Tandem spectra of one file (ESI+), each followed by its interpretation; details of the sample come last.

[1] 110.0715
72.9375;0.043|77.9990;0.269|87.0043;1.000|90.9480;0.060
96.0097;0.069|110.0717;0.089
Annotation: Best ion formula, uncertain: C5H8N3+. A better scan would help confirm this. Some main peaks are unassigned, so the spectrum may be mixed. It comes off at 18.9 min.

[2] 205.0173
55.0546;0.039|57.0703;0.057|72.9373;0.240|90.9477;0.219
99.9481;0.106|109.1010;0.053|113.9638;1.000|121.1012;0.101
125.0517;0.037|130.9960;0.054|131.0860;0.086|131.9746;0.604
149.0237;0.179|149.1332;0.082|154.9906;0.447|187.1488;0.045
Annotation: Likely inorganic or metal-containing ion. (p = 0.80). It comes off at 19.1 min.

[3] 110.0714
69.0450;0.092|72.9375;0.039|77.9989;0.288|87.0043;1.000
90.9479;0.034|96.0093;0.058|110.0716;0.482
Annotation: Ion C5H8N3+, likely [M+H]+ of C5H7N3; structure open. Some main peaks are unassigned, so the spectrum may be mixed. It comes off at 19.3 min.

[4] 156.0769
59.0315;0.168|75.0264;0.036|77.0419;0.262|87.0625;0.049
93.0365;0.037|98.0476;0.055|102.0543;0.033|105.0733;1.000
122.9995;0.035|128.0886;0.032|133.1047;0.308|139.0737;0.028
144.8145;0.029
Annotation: Best ion formula, uncertain: C6H10N3O2+. A better scan would help confirm this. Some main peaks are unassigned, so the spectrum may be mixed. It comes off at 19.5 min.

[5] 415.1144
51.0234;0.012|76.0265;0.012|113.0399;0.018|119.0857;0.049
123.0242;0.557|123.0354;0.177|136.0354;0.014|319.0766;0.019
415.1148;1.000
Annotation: Ion C26H17F2O3+, likely [M+H]+ of C26H16F2O3; structure open. Class: Benzene and substituted derivatives. (p = 0.82). It comes off at 18.8 min.
Ranked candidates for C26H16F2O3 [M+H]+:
- 0.49 O=C(c1ccc(F)cc1)c1ccc(Oc2ccc(C(=O)c3ccc(F)cc3)cc2)cc1
- 0.05 O=C(c1ccc(Oc2ccc(C(=O)c3cccc(F)c3)cc2)cc1)c1cccc(F)c1
- 0.46 none of these

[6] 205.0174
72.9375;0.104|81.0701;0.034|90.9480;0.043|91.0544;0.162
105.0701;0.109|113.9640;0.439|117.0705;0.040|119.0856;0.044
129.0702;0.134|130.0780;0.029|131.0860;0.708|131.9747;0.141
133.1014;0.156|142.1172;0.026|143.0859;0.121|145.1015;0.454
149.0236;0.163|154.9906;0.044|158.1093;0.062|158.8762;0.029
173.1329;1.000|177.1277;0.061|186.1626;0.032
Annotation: Likely inorganic or metal-containing ion. A better scan would help confirm this. (p = 0.78). It comes off at 18.7 min.

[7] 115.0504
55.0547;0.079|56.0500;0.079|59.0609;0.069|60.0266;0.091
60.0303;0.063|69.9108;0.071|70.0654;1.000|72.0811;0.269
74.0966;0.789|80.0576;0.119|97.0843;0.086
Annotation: Best ion formula, uncertain: C4H7N2O2+. A better scan would help confirm this. It comes off at 19.2 min.

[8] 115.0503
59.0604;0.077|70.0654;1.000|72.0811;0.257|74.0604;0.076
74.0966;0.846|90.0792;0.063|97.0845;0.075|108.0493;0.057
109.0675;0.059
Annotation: The ion is C4H7N2O2+. It comes off at 19.3 min.

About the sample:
Organism or sample type: Camellia sinensis
Acquired on: Thermo Q-Exactive Focus
Study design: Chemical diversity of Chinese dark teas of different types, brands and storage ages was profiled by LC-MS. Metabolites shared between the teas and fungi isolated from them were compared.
Run details: material: dark tea leaves
Project: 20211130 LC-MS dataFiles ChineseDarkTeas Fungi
